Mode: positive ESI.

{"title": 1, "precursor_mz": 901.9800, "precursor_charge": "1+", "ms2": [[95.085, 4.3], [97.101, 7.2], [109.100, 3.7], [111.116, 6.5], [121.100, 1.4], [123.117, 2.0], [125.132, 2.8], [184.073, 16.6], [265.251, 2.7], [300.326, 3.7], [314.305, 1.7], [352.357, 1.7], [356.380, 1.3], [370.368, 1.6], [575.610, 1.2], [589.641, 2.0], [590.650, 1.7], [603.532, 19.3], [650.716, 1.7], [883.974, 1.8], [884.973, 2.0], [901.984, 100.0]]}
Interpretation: By mass alone: 125.132 C9H17+, 123.117 C9H15+, 121.100 C9H13+, 111.116 C8H15+, 109.100 C8H13+, 97.101 C7H13+, 95.085 C7H11+. No confident formula. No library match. RT 75.2 min.

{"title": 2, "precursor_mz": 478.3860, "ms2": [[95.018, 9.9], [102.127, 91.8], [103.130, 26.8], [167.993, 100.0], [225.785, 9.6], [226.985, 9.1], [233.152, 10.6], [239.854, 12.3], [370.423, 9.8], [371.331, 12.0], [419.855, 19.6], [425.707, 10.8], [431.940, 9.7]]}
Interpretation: Ion formula probably C29H52NO4+. A better scan would help confirm this. RT 75.3 min.

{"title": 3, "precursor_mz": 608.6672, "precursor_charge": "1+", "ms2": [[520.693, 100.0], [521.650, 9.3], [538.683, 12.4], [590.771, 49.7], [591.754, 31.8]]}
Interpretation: The ion is C41H86NO+. A better scan would help confirm this. RT 75.4 min.

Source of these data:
Organism: Homo sapiens
Mass spectrometer: LTQ Orbitrap Velos
Treatment: icMERS-CoV infection
Material: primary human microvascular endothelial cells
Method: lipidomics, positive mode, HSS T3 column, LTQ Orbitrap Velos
Extract: MPLEx chloroform phase (lipids)
Time: 24 h
Title: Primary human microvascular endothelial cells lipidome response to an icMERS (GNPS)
